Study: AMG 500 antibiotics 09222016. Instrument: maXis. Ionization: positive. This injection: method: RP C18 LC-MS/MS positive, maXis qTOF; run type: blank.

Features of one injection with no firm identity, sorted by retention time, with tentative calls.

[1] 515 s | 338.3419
81.0702:10[C6H9+] 86.0602:7[C4H8NO+] 95.0862:18[C7H11+] 97.1004:10[C7H13+] 99.1158:8[C7H15+] 125.0981:8 128.1076:11[C7H14NO+] 303.3045:14[C22H39+ (loss of H2O + NH3)] 321.3177:44 338.3418:100[C22H44NO+ precursor]
Ion formula C22H44NO+; adduct and structure open. Confidence 1.00.

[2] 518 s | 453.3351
81.0701:6[C6H9+] 109.1030:6 117.0698:5[C9H9+] 187.0365:82[C9H8NaO3+] 191.0512:7 215.0847:8 283.2649:6[C18H35O2+] 407.8380:6 451.2614:6 453.3319:100[C28H46NaO3+ precursor]
Ion formula probably C28H46NaO3+. Another ion of the same compound would help confirm this. Confidence 0.80.

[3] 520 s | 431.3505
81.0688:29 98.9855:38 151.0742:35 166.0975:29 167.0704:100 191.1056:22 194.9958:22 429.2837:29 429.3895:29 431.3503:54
Ion formula probably C28H47O3+. A better scan would help confirm this. Some main peaks are unassigned, so the spectrum may be mixed.

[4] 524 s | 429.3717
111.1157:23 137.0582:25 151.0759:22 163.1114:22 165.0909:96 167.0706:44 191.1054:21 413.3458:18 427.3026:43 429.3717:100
Ion formula probably C29H49O2+.

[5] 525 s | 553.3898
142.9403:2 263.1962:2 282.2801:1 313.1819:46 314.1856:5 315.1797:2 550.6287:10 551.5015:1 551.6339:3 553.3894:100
Ion formula probably C30H58NaO5S+. Confidence 0.71.
Ranked candidates for C30H58O5S [M+Na]+: Didodecyl 3,3'-sulphinylbispropionate, CCCCCCCCCCCCOC(=O)CC[S+]([O-])CCC(=O)OCCCCCCCCCCCC, p=37% | none of these, p=63%

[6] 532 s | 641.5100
106.0495:69[C3H8NO3+] 145.0604:51[C5H9N2O3+] 237.2214:27[C16H29O+] 294.2408:100[C18H32NO2+] 295.2491:23 312.2505:33 330.2624:25[C18H36NO4+] 381.2758:46[C21H37N2O4+] 399.2839:32[C21H39N2O5+] 623.4990:20[C36H67N2O6+ (loss of H2O)]
Ion formula probably C36H69N2O7+. Confidence 0.90.
Ranked candidates for C36H68N2O7 [M+H]+: CC(C)CCCCCCCCCCCC(=O)OC(CCCCCCCCCCC(C)C)CC(=O)NCC(=O)NC(CO)C(=O)O, p=32% | Topostin D (D640), CCCCCCCCCCCCCC(CC(=O)NCC(=O)NC(CO)C(=O)O)OC(=O)CCCCCCCCCCCC(C)C, p=13% | NAGlySer 15:0/16:0, CCCCCCCCCCCCCCC(=O)OC(CCCCCCCC)CCCCCCC(=O)NCC(=O)NC(CO)C(=O)O, p=8% | CCCCCCCCCCCCCC(=O)OC(CCCCCCCC)CCCCCCCC(=O)NCC(=O)NC(CO)C(=O)O, p=4% | none of these, p=43%

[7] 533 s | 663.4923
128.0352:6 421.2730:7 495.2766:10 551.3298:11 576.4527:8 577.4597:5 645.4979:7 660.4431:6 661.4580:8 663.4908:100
Ion formula probably C36H68N2NaO7+. Another ion of the same compound would help confirm this.

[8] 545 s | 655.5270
106.0506:32[C3H8NO3+] 280.2706:26 283.2635:100[C18H35O2+] 308.2582:91[C19H34NO2+] 309.2641:27 311.2974:86 312.3033:26 326.2726:54[C22H34N2+•] 413.3092:40 637.5112:31[C37H69N2O6+ (loss of H2O)]
Ion C37H71N2O7+, likely [M+H]+ of C37H70N2O7; structure open. Confidence 0.77.
Ranked candidates for C37H70N2O7 [M+H]+: CC(C)CCCCCCCCCCCC(=O)OC(CCCCCCCCCCCC(C)C)CC(=O)NCC(=O)NC(CO)C(=O)O, p=38% | NAGlySer 15:0/17:0, CCCCCCCCCCCCCCC(=O)OC(CCCCCCCC)CCCCCCCC(=O)NCC(=O)NC(CO)C(=O)O, p=7% | CCCCCCCCCCCCCCCC(=O)OC(CCCCCCCCCCCCCC)C(=O)NCC(=O)NC(CO)C(=O)O, p=6% | CCCC(C)CCCCCCCCCC(CC(=O)NCC(=O)NC(CO)C(=O)O)OC(=O)CCCCCCCCCCCC(C)C, p=5% | none of these, p=44%

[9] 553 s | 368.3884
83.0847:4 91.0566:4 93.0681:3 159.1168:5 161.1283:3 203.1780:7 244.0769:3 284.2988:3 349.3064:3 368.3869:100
Ion formula probably C24H50NO+. This spectrum alone may not be enough to confirm it.

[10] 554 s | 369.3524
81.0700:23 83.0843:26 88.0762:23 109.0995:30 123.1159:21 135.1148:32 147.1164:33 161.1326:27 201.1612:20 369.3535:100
Ion formula C27H45+; adduct and structure open. A better scan would help confirm this.

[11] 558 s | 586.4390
250.0657:8 306.1309:9 362.1880:21[C20H29NO3P+] 418.2502:30[C24H37NO3P+] 419.2560:9 474.3123:35[C28H45NO3P+] 475.3163:8 530.3771:69[C32H53NO3P+ (loss of C4H8)] 531.3845:24[C32H54NO3P+•] 586.4361:100[C36H61NO3P+ precursor]
Ion C36H61NO3P+, likely [M+H]+ of C36H60NO3P; structure open. Likely class: Benzene and substituted derivatives. Confidence 0.79.
Ranked candidates for C36H60NO3P [M+H]+: CCCCN(CCCC)P(=O)(Oc1ccc(C(C)(C)C)cc1C(C)(C)C)Oc1ccc(C(C)(C)C)cc1C(C)(C)C (in silico), p=11% | CC(C)(C)c1cc(C(C)(C)C)c(OP(N)(=O)Oc2c(C(C)(C)C)cc(C(C)(C)C)cc2C(C)(C)C)c(C(C)(C)C)c1 (in silico), p=3% | none of these, p=86%

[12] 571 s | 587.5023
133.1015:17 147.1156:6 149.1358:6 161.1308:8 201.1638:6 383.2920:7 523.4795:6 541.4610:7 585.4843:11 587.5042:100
Ion formula probably C38H67O4+.

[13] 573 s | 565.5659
281.2955:16[C18H37N2+] 282.2797:100[C18H36NO+] 283.2820:21 299.3049:53[C18H39N2O+] 309.3296:22 310.3122:74[C20H40NO+] 311.3185:12 327.3364:38[C20H43N2O+] 328.3449:6 565.5662:88[C36H73N2O2+ precursor]
Likely N-[2-(hexadecanoylamino)ethyl]octadecanamide, CCCCCCCCCCCCCCCCCC(=O)NCCNC(=O)CCCCCCCCCCCCCCC or a close isomer (C36H72N2O2, [M+H]+). Confidence 0.72.
Ranked candidates for C36H72N2O2 [M+H]+: N-[2-(hexadecanoylamino)ethyl]octadecanamide, CCCCCCCCCCCCCCCCCC(=O)NCCNC(=O)CCCCCCCCCCCCCCC, p=72% | none of these, p=28%

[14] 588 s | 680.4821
327.0792:19 383.1415:14[C22H24O4P+] 439.2062:37 495.2675:66[C30H40O4P+] 496.2693:25 551.3309:17[C34H48O4P+] 607.3924:27[C38H56O4P+ (loss of C4H11N)] 663.4534:100[C42H64O4P+ (loss of NH3)] 664.4589:42 677.4055:11
Likely Tris(2,4-di-tert-butylphenyl)phosphate, CC(C)(C)c1ccc(OP(=O)(Oc2ccc(C(C)(C)C)cc2C(C)(C)C)Oc2ccc(C(C)(C)C)cc2C(C)(C)C)c(C(C)(C)C)c1 or a close isomer (C42H63O4P, [M+NH4]+). Confidence 0.83.
Ranked candidates for C42H63O4P [M+NH4]+: Tris(2,4-di-tert-butylphenyl)phosphate, CC(C)(C)c1ccc(OP(=O)(Oc2ccc(C(C)(C)C)cc2C(C)(C)C)Oc2ccc(C(C)(C)C)cc2C(C)(C)C)c(C(C)(C)C)c1, p=38% | none of these, p=62%

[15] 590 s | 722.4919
327.0816:18 383.1383:12[C22H24O4P+] 439.2032:37[C26H32O4P+] 495.2686:48[C30H40O4P+] 496.2796:13 607.3912:10[C38H56O4P+] 663.4568:74[C42H64O4P+ (loss of C2H5NO)] 664.4607:21 685.4348:100 686.4370:13
Ion formula probably C44H69NO5P+. Confidence 0.58.

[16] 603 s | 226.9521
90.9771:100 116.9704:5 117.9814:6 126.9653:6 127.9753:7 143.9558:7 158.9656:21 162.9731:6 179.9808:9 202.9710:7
Reads as salt cluster ion (C3HO4F3Na3+). Confidence 0.97.

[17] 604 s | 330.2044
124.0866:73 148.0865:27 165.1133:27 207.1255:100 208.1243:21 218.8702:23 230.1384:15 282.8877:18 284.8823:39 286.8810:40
Fragments with one fitting formula: 124.0866 C6H10N3+. No confident formula. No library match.

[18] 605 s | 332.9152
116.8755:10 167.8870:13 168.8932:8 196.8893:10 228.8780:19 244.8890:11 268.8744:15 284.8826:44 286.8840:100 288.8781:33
Likely inorganic or metal-containing ion. Confidence 0.80.

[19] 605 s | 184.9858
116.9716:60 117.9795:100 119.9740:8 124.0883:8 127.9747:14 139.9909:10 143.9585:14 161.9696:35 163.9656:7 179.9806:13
Likely inorganic or metal-containing ion. Confidence 0.80.

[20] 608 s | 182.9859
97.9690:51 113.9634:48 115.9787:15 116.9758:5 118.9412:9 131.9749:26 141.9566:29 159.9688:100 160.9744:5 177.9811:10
Likely inorganic or metal-containing ion. Confidence 0.80.

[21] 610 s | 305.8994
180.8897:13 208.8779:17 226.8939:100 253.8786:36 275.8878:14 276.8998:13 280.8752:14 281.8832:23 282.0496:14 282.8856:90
Likely inorganic or metal-containing ion. A better scan would help confirm this. Confidence 0.74.

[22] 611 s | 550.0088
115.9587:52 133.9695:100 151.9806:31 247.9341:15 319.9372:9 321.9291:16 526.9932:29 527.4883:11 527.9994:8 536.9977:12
Likely inorganic or metal-containing ion. Confidence 0.80.

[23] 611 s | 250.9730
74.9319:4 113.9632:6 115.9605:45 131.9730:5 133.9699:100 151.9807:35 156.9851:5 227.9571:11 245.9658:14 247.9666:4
Likely inorganic or metal-containing ion. Confidence 0.80.

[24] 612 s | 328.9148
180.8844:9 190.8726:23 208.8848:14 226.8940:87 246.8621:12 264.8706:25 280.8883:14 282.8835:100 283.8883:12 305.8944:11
Likely inorganic or metal-containing ion. Confidence 0.80.

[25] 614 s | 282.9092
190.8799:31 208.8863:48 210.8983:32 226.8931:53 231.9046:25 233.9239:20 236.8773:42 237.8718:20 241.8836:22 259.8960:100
Likely inorganic or metal-containing ion. A better scan would help confirm this. Confidence 0.73.

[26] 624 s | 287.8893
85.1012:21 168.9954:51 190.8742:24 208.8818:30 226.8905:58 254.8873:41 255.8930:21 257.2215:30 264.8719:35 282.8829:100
Likely inorganic or metal-containing ion. A better scan would help confirm this. Confidence 0.74.

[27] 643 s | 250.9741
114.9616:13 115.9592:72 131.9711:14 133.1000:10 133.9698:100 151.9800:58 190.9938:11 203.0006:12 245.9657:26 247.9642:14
Likely inorganic or metal-containing ion. A better scan would help confirm this. Confidence 0.77.

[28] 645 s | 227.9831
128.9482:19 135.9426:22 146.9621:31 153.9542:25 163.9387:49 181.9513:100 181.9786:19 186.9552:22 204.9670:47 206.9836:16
Likely inorganic or metal-containing ion. A better scan would help confirm this. Confidence 0.78.

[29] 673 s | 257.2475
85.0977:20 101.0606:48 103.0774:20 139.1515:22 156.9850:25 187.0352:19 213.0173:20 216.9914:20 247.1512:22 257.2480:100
Ion formula probably C16H33O2+. Some main peaks are unassigned, so the spectrum may be mixed.

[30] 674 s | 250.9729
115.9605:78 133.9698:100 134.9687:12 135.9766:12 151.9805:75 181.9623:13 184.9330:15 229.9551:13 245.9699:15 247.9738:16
Likely inorganic or metal-containing ion. A better scan would help confirm this. Confidence 0.77.
